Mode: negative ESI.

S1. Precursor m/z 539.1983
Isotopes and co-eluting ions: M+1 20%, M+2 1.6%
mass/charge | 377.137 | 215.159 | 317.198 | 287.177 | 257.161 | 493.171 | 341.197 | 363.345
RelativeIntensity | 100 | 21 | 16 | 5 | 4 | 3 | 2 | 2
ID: Ranked ion formulas (unconfirmed): C30H30F3N2O2S- (score 0.41, explains 95%). Retention 36.0 min. CE 35.

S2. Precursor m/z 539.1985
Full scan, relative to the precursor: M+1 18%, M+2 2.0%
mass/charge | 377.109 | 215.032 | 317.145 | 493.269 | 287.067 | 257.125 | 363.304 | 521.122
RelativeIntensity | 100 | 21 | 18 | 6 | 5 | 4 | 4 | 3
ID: Ranked ion formulas (unconfirmed): C23H31N4O11- (score 0.21, explains 75%). Retention 36.1 min. CE 35.

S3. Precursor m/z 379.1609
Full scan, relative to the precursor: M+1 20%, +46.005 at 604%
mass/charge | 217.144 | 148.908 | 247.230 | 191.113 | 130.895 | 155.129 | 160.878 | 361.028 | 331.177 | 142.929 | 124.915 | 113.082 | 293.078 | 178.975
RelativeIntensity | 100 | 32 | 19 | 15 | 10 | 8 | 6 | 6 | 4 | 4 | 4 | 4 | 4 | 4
annotation | C11H21O4- | - | - | - | - | - | - | - | - | - | - | - | - | -
ID: Tentative composition C16H27O10-. This ion alone may not settle the call. Retention 36.1 min. CE 35.

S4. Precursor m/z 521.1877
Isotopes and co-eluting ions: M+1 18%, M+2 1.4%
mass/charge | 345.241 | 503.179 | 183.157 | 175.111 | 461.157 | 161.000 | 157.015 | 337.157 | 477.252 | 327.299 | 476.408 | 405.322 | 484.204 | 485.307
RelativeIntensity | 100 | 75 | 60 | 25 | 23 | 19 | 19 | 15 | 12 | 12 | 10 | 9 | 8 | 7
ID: Precursor loses H2O to 503.179. Retention 36.5 min. CE 35.

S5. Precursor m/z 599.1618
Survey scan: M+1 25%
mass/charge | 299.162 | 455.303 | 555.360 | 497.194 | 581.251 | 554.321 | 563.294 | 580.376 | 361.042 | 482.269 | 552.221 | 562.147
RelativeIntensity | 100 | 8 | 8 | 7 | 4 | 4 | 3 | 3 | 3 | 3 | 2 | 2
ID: Tentative composition C26H31O16-. This scan alone may not settle the call. Much of the strong signal is not assigned to this ion. Retention 35.5 min. CE 35.

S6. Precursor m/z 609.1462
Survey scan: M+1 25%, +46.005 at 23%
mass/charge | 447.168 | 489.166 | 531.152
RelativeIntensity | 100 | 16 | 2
annotation | C23H27O9- | - | -
ID: Ion formula C27H29O16-; adduct and structure open. This scan alone may not settle the call. Retention 35.9 min. CE 35.

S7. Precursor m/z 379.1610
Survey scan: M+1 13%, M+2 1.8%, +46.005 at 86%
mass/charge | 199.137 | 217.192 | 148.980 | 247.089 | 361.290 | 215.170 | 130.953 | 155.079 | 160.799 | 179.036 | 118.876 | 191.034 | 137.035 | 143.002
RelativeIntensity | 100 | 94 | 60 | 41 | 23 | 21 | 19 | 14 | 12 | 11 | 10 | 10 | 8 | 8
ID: Tentative composition C16H27O10-. This ion alone may not settle the call. Much of the strong signal is not assigned to this ion. Retention 36.6 min. CE 35.

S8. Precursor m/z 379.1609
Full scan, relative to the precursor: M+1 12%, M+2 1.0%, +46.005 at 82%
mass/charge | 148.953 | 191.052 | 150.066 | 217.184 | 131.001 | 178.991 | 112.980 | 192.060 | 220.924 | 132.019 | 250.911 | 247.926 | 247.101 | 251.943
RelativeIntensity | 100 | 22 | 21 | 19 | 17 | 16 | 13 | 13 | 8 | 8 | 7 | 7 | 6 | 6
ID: Tentative composition C16H27O10-. This ion alone may not settle the call. Much of the strong signal is not assigned to this ion. Retention 36.3 min. CE 35.

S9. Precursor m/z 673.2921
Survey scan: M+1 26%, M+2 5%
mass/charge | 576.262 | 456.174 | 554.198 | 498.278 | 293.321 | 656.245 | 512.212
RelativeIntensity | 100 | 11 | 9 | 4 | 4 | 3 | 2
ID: Ranked ion formulas (unconfirmed): C41H41N2O7- (score 0.42, explains 65%). Retention 36.4 min. CE 35.

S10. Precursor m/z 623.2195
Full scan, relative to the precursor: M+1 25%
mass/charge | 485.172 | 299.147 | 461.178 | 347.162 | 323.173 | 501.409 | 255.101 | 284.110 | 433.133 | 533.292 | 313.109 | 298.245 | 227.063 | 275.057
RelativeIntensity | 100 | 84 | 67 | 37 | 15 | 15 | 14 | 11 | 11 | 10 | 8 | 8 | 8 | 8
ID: Ranked ion formulas (unconfirmed): C27H35N4O13- (score 0.12, explains 75%). Retention 35.7 min. CE 35.

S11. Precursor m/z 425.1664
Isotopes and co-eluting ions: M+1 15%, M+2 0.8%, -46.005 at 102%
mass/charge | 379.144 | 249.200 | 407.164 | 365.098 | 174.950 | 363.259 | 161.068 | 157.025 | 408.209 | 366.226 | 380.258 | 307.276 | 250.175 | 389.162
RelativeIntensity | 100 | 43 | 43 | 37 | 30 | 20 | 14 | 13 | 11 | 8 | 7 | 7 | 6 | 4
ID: Tentative composition C17H29O12-. This scan alone may not settle the call. Much of the strong signal is not assigned to this ion. Retention 36.3 min. CE 35.

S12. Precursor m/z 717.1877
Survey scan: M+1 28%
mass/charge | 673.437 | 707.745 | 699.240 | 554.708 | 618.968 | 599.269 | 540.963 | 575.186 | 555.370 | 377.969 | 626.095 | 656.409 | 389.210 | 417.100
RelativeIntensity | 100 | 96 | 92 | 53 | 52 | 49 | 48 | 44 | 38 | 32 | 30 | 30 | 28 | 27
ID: Tentative composition C30H37O20-. Much of the strong signal is not assigned to this ion. Retention 35.6 min. CE 35.

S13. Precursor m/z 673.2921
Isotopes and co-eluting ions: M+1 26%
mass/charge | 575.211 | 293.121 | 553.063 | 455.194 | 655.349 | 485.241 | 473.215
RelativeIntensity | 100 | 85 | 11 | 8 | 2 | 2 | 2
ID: Ranked ion formulas (unconfirmed): C41H41N2O7- (score 0.12, explains 77%); C29H45N4O14- (score 0.09, explains 77%). Retention 36.3 min. CE 35.

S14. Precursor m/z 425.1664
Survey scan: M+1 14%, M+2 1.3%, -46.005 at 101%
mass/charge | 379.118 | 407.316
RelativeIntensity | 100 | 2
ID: Tentative composition C17H29O12-. This scan alone may not settle the call. Much of the strong signal is not assigned to this ion. Retention 36.3 min. CE 35.

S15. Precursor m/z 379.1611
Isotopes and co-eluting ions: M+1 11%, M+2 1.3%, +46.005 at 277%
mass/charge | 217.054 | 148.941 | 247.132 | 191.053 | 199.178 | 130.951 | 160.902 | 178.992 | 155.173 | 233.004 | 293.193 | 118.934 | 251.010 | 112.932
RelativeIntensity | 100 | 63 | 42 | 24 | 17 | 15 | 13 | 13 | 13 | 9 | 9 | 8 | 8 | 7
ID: Tentative composition C16H27O10-. This ion alone may not settle the call. Much of the strong signal is not assigned to this ion. Retention 36.2 min. CE 35.

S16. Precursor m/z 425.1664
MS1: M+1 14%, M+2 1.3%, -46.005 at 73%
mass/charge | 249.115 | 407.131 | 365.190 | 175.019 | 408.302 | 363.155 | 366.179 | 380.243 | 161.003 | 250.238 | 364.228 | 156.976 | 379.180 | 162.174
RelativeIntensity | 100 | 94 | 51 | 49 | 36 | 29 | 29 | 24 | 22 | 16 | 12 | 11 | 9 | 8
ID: Tentative composition C17H29O12-. This scan alone may not settle the call. Much of the strong signal is not assigned to this ion. Retention 36.2 min. CE 35.

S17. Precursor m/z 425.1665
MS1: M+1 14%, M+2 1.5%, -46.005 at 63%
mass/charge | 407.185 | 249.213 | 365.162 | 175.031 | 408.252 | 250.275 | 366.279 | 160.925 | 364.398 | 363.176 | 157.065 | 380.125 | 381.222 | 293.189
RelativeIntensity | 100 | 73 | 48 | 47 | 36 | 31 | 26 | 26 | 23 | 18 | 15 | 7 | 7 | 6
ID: Tentative composition C17H29O12-. This scan alone may not settle the call. Much of the strong signal is not assigned to this ion. Retention 36.2 min. CE 35.

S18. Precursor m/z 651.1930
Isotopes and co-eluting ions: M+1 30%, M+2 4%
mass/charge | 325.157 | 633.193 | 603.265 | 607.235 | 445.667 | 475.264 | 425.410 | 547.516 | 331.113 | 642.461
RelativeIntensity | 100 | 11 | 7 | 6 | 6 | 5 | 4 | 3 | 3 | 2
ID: Tentative composition C30H35O16-. This scan alone may not settle the call. Retention 36.6 min. CE 35.

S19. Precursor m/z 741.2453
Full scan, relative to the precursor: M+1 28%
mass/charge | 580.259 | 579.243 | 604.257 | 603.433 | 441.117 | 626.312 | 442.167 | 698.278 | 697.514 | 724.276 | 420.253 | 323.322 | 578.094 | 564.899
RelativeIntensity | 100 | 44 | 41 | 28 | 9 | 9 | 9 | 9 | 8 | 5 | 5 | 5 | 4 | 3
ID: Ranked ion formulas (unconfirmed): C24H46N4O20P- (score 0.11, explains 55%). Retention 35.8 min. CE 35.

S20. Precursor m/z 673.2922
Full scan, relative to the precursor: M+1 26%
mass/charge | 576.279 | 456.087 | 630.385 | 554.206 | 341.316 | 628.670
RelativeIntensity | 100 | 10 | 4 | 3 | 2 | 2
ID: Ranked ion formulas (unconfirmed): C41H41N2O7- (score 0.21, explains 68%). Retention 36.3 min. CE 35.

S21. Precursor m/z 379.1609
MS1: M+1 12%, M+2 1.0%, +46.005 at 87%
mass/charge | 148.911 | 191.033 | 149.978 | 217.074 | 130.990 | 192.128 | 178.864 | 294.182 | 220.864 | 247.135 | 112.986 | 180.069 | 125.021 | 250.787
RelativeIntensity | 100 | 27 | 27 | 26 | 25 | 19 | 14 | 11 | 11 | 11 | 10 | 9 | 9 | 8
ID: Tentative composition C16H27O10-. This ion alone may not settle the call. Much of the strong signal is not assigned to this ion. Retention 36.4 min. CE 35.

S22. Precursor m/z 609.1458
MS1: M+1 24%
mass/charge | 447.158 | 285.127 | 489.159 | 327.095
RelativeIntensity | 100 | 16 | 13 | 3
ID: Ion formula C27H29O16-; adduct and structure open. This scan alone may not settle the call. Much of the strong signal is not assigned to this ion. Retention 36.5 min. CE 35.

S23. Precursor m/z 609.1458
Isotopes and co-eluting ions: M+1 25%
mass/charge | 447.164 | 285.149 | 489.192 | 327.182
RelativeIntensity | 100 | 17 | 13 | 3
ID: Ion formula C27H29O16-; adduct and structure open. Retention 36.6 min. CE 35.

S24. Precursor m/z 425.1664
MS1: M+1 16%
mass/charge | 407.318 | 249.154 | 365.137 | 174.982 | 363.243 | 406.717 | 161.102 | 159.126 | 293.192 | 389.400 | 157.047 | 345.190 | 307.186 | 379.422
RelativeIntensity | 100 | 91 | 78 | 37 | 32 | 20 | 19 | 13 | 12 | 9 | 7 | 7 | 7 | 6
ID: Tentative composition C17H29O12-. This scan alone may not settle the call. Much of the strong signal is not assigned to this ion. Retention 35.9 min. CE 35.

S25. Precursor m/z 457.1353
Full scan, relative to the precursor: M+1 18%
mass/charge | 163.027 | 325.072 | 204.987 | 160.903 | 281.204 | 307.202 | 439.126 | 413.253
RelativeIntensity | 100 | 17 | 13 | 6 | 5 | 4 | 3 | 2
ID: Ranked ion formulas (unconfirmed): C21H21N4O8- (score 0.09, explains 68%). Retention 36.6 min. CE 35.

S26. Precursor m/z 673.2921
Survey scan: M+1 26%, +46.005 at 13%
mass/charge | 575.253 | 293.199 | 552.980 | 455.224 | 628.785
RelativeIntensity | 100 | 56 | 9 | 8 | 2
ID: Ranked ion formulas (unconfirmed): C41H41N2O7- (score 0.36, explains 75%). Retention 36.2 min. CE 35.

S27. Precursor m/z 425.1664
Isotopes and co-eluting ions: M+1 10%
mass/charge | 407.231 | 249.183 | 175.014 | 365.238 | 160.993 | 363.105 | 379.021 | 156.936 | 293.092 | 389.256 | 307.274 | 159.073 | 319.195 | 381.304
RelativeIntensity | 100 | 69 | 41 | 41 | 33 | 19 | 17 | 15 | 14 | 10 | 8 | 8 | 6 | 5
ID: Tentative composition C17H29O12-. Much of the strong signal is not assigned to this ion. Retention 35.8 min. CE 35.

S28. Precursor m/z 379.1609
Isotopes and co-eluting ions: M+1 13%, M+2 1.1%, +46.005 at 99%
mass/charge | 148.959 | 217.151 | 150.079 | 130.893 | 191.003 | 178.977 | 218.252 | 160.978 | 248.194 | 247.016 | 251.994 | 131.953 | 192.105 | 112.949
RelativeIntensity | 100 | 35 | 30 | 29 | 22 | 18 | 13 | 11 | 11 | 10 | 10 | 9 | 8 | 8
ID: Tentative composition C16H27O10-. This ion alone may not settle the call. Much of the strong signal is not assigned to this ion. Retention 36.3 min. CE 35.

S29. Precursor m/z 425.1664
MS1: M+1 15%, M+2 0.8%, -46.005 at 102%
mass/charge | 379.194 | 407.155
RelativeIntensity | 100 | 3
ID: Tentative composition C17H29O12-. This scan alone may not settle the call. Much of the strong signal is not assigned to this ion. Retention 36.3 min. CE 35.

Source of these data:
Listed for the study as a whole: Petroselinum crispum, blank sample
Mass spectrometer: LTQ-FT (Thermo Fisher Scientific)
Sample: treatment: greenhouse grown, 15N labeled; organism: Petroselinum crispum; cultivar: Paramount; tissue: shoot
Project: LC-MS analysis of parsley
